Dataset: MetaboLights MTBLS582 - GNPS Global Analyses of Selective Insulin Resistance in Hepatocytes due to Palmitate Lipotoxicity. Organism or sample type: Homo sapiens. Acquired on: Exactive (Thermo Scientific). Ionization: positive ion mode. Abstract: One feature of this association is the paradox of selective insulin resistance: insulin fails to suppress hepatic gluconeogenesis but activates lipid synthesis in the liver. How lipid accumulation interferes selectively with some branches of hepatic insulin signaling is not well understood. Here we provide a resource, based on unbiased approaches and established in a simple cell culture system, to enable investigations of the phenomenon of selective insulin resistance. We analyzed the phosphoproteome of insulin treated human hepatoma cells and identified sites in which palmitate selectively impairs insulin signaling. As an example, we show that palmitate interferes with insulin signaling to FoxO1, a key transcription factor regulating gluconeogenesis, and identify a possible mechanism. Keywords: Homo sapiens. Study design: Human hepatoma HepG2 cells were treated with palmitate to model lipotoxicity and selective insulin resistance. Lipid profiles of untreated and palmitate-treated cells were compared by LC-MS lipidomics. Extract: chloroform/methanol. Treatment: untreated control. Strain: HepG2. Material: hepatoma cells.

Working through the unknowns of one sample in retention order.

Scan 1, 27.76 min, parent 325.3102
strong (>30%): 81.071 [C6H9+] 83.086 [C6H11+] 85.102 [C6H13+] 95.086 [C7H11+] 97.065 [C6H9O+] 97.102 [C7H13+] 107.086 [C8H11+] 109.102 [C8H13+] 121.101 [C9H13+] 125.096 [C8H13O+] 135.117 [C10H15+] 139.112 [C9H15O+] 149.132 [C11H17+] 153.127 [C10H17O+] 163.148 [C12H19+] 177.164 [C13H21+] 247.242 265.252
medium (5-30%): 93.070 [C7H9+] 111.081 [C7H11O+] 111.117 [C8H15+] 123.117 [C9H15+] 129.091 [C7H13O2+] 167.143 [C11H19O+] 181.158 191.179 195.175 [C13H23O+] 209.190
ID: The ion is C21H41O2+. Likely class: Fatty Acyls. Confidence 1.00.

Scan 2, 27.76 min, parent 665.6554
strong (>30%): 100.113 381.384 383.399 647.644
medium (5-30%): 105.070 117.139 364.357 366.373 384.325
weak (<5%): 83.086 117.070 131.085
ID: C42H85N2O3+; most likely C42H84N2O3 as [M+H]+. No structure assigned.

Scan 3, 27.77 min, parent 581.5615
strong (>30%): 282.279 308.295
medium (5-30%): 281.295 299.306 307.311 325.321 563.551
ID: C36H73N2O3+; most likely C36H72N2O3 as [M+H]+. No structure assigned.

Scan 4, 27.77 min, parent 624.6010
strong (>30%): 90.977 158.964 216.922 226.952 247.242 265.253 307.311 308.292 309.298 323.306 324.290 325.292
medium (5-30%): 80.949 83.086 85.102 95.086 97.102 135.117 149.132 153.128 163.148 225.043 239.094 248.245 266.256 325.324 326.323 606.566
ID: Small ions: 163.148 C12H19+, 153.128 C10H17O+, 97.102 C7H13+, 95.086 C7H11+, 85.102 C6H13+, 83.086 C6H11+.

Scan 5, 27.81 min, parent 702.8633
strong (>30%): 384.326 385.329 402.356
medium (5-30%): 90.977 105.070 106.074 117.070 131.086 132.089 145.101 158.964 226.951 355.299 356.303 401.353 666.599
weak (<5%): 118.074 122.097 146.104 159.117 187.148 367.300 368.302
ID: Small ions: 131.086 C10H11+, 117.070 C9H9+, 105.070 C8H9+.

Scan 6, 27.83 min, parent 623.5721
strong (>30%): 247.242 265.253 307.311 [C20H39N2+] 308.295 323.306 [C20H39N2O+] 324.290 325.321
medium (5-30%): 81.071 [C6H9+] 83.086 [C6H11+] 85.102 [C6H13+] 95.086 [C7H11+] 97.065 [C6H9O+] 97.102 [C7H13+] 107.086 [C8H11+] 109.101 [C8H13+] 121.101 [C9H13+] 125.096 [C8H13O+] 135.117 [C10H15+] 139.112 [C9H15O+] 149.132 [C11H17+] 153.127 [C10H17O+] 163.148 [C12H19+] 167.143 [C11H19O+] 177.164 [C13H21+] 283.263 306.279 [C20H36NO+] 341.318 [C20H41N2O2+] 605.561
ID: C38H75N2O4+; most likely C38H74N2O4 as [M+H]+. No structure assigned. Likely class: Fatty Acyls. Confidence 0.88.
Ranked candidates for C38H74N2O4 [M+H]+: CCCCCCC(O)CC=CCCCCCCCC(=O)NCCNC(=O)CCCCCCCCCCC(O)CCCCCC (in silico), p=12%; CCCCCCCCC=CCCCCCCCC(=O)NCCNC(=O)CCCCCCCC(O)C(O)CCCCCCCC (in silico), p=3%; other, p=85%

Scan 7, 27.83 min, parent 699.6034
strong (>30%): 105.070 [C8H9+] 384.327 [C26H42NO+] 401.355 [C26H45N2O+] 417.346
medium (5-30%): 85.102 [C6H13+] 91.058 97.102 [C7H13+] 105.001 117.070 [C9H9+] 122.097 [C8H12N+] 131.086 [C10H11+] 143.085 145.101 [C11H13+] 215.176 [C11H23N2O2+] 259.312 355.298 [C20H39N2O3+] 367.302 [C26H39O+] 382.311 [C26H40NO+] 396.775 399.336 400.319 400.363 639.981 681.591 699.599 [C44H79N2O4+ precursor]
weak (<5%): 201.164 [C15H21+] 239.095 647.935
ID: Tentative composition C44H79N2O4+. Confidence 0.64.
Ranked candidates for C44H78N2O4 [M+H]+: CCCCCCC(O)CC=CCCCCCCCC(=O)NCc1cccc(CNC(=O)CCCCCCCCCCC(O)CCCCCC)c1 (in silico), p=15%; other, p=85%

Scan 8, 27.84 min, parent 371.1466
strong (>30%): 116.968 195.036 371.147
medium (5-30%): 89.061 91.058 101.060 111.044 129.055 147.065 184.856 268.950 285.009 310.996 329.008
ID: Reads as metal adduct ion. Confidence 0.57.

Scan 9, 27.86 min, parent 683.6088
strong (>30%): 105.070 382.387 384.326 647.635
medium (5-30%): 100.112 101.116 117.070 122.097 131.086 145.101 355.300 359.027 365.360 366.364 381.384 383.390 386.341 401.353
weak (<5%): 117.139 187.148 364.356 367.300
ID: Losses from the precursor: HCl to 647.635. Small ions: 145.101 C11H13+, 131.086 C10H11+, 122.097 C8H12N+, 117.070 C9H9+, 105.070 C8H9+, 100.112 C6H14N+.

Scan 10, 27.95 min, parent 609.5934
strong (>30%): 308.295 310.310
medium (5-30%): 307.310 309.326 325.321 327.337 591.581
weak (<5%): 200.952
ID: The ion is C38H77N2O3+.

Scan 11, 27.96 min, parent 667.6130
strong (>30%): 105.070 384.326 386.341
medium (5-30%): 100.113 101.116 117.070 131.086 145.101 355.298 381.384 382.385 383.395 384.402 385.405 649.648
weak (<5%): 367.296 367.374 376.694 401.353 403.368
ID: Small ions: 131.086 C10H11+, 117.070 C9H9+, 105.070 C8H9+, 100.113 C6H14N+.

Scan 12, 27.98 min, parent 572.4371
strong (>30%): 85.102 [C6H13+] 89.060 [C4H9O2+] 133.086 [C6H13O3+]
medium (5-30%): 83.086 [C6H11+] 177.112
weak (<5%): 87.045 99.117 117.091
ID: [M+NH4]+ of C28H58O10; a weak lead is CCCCCCCCCCOCCOCCOCCOCCOCCOCCOCCOCCOCCO or something close to it. Likely class: Organooxygen compounds. Confidence 0.52.
Ranked candidates for C28H58O10 [M+NH4]+: CCCCCCCCCCOCCOCCOCCOCCOCCOCCOCCOCCOCCO, p=32%; CC(C)CCCCCCCOCCOCCOCCOCCOCCOCCOCCOCCOCCO, p=4%; other, p=64%

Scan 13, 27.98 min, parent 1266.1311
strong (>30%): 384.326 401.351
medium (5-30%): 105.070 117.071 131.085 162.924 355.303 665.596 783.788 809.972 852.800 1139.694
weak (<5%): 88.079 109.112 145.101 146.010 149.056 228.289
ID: Small ions: 117.071 C9H9+, 105.070 C8H9+.

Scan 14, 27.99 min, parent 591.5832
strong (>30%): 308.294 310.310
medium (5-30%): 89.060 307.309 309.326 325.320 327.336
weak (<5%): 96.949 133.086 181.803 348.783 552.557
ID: C38H75N2O2+; most likely C38H74N2O2 as [M+H]+. No structure assigned.

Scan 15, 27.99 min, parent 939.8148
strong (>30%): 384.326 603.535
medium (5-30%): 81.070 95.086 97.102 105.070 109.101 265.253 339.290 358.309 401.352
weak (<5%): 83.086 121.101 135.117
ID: Small ions: 109.101 C8H13+, 105.070 C8H9+, 97.102 C7H13+, 95.086 C7H11+, 81.070 C6H9+.

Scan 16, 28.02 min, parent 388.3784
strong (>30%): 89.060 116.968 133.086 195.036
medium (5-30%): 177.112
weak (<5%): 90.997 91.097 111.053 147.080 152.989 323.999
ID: Small ions: 133.086 C6H13O3+, 89.060 C4H9O2+. Possible markers: 133.086 (polyethylene glycol unit), 89.060 (polyethylene glycol unit).

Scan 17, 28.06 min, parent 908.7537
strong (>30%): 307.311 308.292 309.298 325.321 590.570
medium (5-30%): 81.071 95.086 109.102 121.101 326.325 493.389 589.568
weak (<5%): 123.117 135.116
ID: Small ions: 109.102 C8H13+, 95.086 C7H11+, 81.071 C6H9+.

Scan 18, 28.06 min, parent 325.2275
strong (>30%): 81.071 [C6H9+] 83.086 [C6H11+] 85.102 [C6H13+] 95.086 [C7H11+] 97.102 [C7H13+] 107.086 [C8H11+] 109.101 [C8H13+] 121.101 [C9H13+] 125.096 [C8H13O+] 135.117 [C10H15+] 139.112 [C9H15O+] 149.132 [C11H17+] 153.127 [C10H17O+] 163.148 [C12H19+] 247.242 265.252
medium (5-30%): 93.070 [C7H9+] 97.065 [C6H9O+] 111.081 [C7H11O+] 111.117 [C8H15+] 115.076 123.117 [C9H15+] 167.143 [C11H19O+] 177.164 [C13H21+] 181.158 [C12H21O+] 191.179 [C14H23+] 195.174 [C13H23O+] 209.190 [C14H25O+]
ID: The ion is C21H29N2O+. Confidence 0.93.

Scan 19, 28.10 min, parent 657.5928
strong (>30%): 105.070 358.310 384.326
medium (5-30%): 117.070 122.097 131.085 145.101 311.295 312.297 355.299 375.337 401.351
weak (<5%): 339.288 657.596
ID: Tentative composition C42H77N2O3+.
